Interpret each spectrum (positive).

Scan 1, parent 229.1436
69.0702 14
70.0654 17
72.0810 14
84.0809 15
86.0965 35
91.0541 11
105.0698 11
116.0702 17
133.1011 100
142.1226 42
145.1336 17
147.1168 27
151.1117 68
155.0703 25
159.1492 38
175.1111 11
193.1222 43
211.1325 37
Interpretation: Neutral losses: H2O to 211.1325, 2 H2O to 193.1222, 3 H2O to 175.1111. By mass alone: 159.1492 C8H19N2O+, 155.0703 C8H11O3+, 151.1117 C10H15O+, 86.0965 C5H12N+, 84.0809 C5H10N+, 72.0810 C4H10N+, 70.0654 C4H8N+, 69.0702 C5H9+. tR 2.7 min.

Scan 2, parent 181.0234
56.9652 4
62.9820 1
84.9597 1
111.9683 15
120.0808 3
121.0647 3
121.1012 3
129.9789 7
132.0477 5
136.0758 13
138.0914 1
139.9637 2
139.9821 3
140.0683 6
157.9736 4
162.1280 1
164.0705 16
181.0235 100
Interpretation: Not annotated. tR 2.8 min.

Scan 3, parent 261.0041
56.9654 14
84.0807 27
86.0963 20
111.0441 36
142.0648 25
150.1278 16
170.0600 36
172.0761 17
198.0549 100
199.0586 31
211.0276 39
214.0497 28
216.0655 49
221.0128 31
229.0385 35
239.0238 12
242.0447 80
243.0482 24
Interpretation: Unassigned. tR 2.8 min.

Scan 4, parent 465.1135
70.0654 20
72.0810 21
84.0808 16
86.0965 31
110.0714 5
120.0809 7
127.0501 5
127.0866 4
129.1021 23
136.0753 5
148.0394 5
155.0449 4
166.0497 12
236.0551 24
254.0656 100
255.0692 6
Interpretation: Candidate ion formulas, none certain: C20H21N2O11+, score 0.82. If right, neutral C20H20N2O11, [M+H]+. Under C20H21N2O11+: fragments: 254.0656 C11H12NO6+, 236.0551 C11H10NO5+, 129.1021 C6H13N2O+, 86.0965 C5H12N+, 72.0810 C4H10N+, 70.0654 C4H8N+. tR 2.8 min.

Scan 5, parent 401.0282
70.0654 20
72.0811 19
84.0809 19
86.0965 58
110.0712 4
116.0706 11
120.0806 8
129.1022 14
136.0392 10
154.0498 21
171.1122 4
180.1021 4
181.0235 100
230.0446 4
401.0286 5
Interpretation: By mass alone: 154.0498 C7H8NO3+, 129.1022 C6H13N2O+, 120.0806 C8H10N+, 116.0706 C5H10NO2+, 86.0965 C5H12N+, 84.0809 C5H10N+, 72.0811 C4H10N+, 70.0654 C4H8N+. tR 2.8 min.

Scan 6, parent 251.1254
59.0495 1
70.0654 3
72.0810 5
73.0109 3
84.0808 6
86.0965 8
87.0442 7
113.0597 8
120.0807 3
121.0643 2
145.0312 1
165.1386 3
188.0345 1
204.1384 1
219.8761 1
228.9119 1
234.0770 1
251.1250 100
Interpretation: By mass alone: 120.0807 C8H10N+, 113.0597 C6H9O2+, 87.0442 C4H7O2+, 86.0965 C5H12N+, 84.0808 C5H10N+, 72.0810 C4H10N+, 70.0654 C4H8N+, 59.0495 C3H7O+. tR 2.7 min.

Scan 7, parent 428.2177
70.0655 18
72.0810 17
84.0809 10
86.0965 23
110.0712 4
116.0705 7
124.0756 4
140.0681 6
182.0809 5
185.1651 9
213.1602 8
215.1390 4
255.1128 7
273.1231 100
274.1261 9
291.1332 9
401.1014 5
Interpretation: Candidate ion formulas, none certain: C23H30N3O5+, score 0.63. If right, neutral C23H29N3O5, [M+H]+. Under C23H30N3O5+: assigned ions: 273.1231 C15H17N2O3+, 185.1651 C10H21N2O+, 86.0965 C5H12N+, 84.0809 C5H10N+, 72.0810 C4H10N+, 70.0655 C4H8N+. tR 2.8 min.

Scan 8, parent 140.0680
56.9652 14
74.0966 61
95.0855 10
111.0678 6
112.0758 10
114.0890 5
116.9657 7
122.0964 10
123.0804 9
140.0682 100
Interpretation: Best ion formula, uncertain: C5H11NNaO2+. This spectrum alone may not be enough to confirm it. tR 2.8 min.

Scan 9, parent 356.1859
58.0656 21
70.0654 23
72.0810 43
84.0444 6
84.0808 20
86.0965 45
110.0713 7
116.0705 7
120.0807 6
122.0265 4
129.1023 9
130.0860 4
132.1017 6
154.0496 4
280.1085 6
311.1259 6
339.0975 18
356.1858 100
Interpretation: Candidate ion formulas, none certain: C21H26NO4+, score 0.65. By mass alone: 116.0705 C5H10NO2+, 86.0965 C5H12N+, 84.0808 C5H10N+, 72.0810 C4H10N+, 70.0654 C4H8N+, 58.0656 C3H8N+. tR 2.6 min.

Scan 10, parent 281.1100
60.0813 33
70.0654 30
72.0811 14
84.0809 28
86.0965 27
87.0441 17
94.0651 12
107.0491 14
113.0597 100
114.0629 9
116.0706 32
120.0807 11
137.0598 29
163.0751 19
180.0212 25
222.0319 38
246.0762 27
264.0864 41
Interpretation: By mass alone: 116.0706 C5H10NO2+, 113.0597 C6H9O2+, 107.0491 C7H7O+, 87.0441 C4H7O2+, 86.0965 C5H12N+, 84.0809 C5H10N+, 70.0654 C4H8N+, 60.0813 C3H10N+. tR 2.7 min.

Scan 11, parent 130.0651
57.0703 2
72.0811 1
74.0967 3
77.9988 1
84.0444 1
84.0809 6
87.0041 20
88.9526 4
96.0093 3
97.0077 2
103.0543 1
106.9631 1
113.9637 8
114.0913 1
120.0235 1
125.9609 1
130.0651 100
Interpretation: The ion is C9H8N+. May be an in-source fragment. tR 2.7 min.

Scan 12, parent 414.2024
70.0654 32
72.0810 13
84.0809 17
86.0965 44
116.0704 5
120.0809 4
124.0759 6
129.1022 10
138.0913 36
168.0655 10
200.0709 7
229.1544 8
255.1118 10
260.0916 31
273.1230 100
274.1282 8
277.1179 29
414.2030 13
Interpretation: Candidate ion formulas, none certain: C22H28N3O5+, score 0.72. If right, neutral C22H27N3O5, [M+H]+. By mass alone: 168.0655 C8H10NO3+, 138.0913 C8H12NO+, 129.1022 C6H13N2O+, 124.0759 C7H10NO+, 86.0965 C5H12N+, 84.0809 C5H10N+, 72.0810 C4H10N+, 70.0654 C4H8N+. tR 2.6 min.

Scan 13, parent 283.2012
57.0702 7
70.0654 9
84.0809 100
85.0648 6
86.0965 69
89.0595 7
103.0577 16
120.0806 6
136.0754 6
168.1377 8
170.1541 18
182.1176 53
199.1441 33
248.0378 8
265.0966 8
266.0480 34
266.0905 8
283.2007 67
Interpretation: Best ion formula, uncertain: C15H27N2O3+. tR 2.7 min.

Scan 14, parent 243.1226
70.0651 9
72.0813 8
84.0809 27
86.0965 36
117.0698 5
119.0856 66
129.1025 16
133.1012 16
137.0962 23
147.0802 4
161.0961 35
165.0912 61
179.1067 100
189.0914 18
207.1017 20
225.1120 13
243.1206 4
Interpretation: Neutral losses: H2O to 225.1120, 2 H2O to 207.1017, 3 H2O to 189.0914, CH2O2 + H2O to 179.1067. By mass alone: 137.0962 C9H13O+, 133.1012 C10H13+, 119.0856 C9H11+, 86.0965 C5H12N+, 84.0809 C5H10N+, 72.0813 C4H10N+, 70.0651 C4H8N+. tR 2.7 min.

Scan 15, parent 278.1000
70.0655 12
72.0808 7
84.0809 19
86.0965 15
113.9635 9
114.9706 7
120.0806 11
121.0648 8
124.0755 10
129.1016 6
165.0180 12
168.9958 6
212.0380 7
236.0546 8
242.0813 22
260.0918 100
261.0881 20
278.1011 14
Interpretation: By mass alone: 121.0648 C8H9O+, 120.0806 C8H10N+, 86.0965 C5H12N+, 84.0809 C5H10N+, 72.0808 C4H10N+, 70.0655 C4H8N+. tR 2.8 min.

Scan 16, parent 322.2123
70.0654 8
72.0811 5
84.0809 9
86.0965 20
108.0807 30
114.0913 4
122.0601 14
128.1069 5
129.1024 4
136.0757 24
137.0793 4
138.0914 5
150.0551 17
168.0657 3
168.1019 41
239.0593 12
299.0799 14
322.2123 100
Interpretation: Best ion formula, uncertain: C17H28N3O3+. tR 2.7 min.

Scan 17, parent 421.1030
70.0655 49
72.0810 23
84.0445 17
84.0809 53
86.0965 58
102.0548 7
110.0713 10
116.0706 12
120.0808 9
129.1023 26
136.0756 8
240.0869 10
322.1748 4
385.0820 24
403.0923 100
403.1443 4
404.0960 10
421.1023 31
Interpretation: Tentatively C.I. Disperse Blue 27, O=C1c2c(O)ccc(Nc3ccc(CCO)cc3)c2C(=O)c2c([N+](=O)[O-])ccc(O)c21 or a related isomer (C22H16N2O7, [M+H]+). tR 2.6 min.

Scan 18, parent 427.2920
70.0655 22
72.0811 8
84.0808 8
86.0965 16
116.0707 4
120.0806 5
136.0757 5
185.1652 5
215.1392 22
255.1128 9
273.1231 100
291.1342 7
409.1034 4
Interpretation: The ion is C21H39N4O5+. A better scan would help confirm this. Some main peaks are unassigned, so the spectrum may be mixed. tR 2.8 min.

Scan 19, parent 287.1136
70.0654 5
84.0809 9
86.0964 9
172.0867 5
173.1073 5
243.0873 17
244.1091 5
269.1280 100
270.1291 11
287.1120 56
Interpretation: By mass alone: 172.0867 C10H10N3+, 86.0964 C5H12N+, 84.0809 C5H10N+. tR 2.7 min.

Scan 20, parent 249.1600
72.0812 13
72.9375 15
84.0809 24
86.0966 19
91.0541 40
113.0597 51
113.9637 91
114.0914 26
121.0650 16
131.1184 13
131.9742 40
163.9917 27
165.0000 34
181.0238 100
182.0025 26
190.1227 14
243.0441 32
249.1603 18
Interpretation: By mass alone: 131.1184 C6H15N2O+, 121.0650 C8H9O+, 114.0914 C6H12NO+, 113.0597 C6H9O2+, 91.0541 C7H7+, 86.0966 C5H12N+, 84.0809 C5H10N+, 72.0812 C4H10N+. tR 2.8 min.

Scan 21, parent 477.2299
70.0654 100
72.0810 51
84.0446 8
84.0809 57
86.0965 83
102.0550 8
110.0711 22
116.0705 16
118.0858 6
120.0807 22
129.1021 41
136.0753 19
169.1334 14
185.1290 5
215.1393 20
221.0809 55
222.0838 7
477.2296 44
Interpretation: By mass alone: 120.0807 C8H10N+, 116.0705 C5H10NO2+, 110.0711 C5H8N3+, 86.0965 C5H12N+, 84.0809 C5H10N+, 84.0446 C4H6NO+, 72.0810 C4H10N+, 70.0654 C4H8N+. tR 2.6 min.

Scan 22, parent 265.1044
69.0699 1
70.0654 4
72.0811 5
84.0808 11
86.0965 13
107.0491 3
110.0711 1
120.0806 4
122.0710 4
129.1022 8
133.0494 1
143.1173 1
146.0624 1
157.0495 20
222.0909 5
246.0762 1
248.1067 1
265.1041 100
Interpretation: By mass alone: 129.1022 C6H13N2O+, 122.0710 C6H8N3+, 120.0806 C8H10N+, 107.0491 C7H7O+, 86.0965 C5H12N+, 84.0808 C5H10N+, 72.0811 C4H10N+, 70.0654 C4H8N+. tR 2.7 min.

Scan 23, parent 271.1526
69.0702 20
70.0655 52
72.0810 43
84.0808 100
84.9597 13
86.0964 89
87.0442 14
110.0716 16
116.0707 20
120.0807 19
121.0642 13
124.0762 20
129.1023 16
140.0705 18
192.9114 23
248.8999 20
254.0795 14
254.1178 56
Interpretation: By mass alone: 129.1023 C6H13N2O+, 124.0762 C7H10NO+, 120.0807 C8H10N+, 86.0964 C5H12N+, 84.0808 C5H10N+, 72.0810 C4H10N+, 70.0655 C4H8N+, 69.0702 C5H9+. tR 2.8 min.

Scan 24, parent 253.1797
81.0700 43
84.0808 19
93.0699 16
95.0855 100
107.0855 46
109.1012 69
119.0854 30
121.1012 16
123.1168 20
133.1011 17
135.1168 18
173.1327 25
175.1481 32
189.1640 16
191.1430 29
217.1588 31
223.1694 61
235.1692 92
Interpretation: Neutral losses: H2O to 235.1692, CH2O to 223.1694, 2 H2O to 217.1588, CH2O2 + H2O to 189.1640. By mass alone: 135.1168 C10H15+, 133.1011 C10H13+, 123.1168 C9H15+, 119.0854 C9H11+, 109.1012 C8H13+, 107.0855 C8H11+, 95.0855 C7H11+, 81.0700 C6H9+. tR 2.6 min.

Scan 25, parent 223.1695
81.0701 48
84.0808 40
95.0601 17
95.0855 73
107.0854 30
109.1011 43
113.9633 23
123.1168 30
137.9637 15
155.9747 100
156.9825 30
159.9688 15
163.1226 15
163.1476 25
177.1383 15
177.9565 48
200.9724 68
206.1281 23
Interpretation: Neutral losses: C2H4O2 to 163.1476. By mass alone: 163.1476 C12H19+, 163.1226 C10H15N2+, 123.1168 C9H15+, 109.1011 C8H13+, 107.0854 C8H11+, 95.0855 C7H11+, 81.0701 C6H9+. tR 2.6 min.

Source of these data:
Sample origin: Homo sapiens
Instrument: Q Exactive
Preparation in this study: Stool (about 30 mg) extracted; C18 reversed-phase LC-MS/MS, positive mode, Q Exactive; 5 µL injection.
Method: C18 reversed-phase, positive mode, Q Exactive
Material: feces
Clinical group: inflammatory bowel disease
Project: SEED - Hyperbaric
Accession: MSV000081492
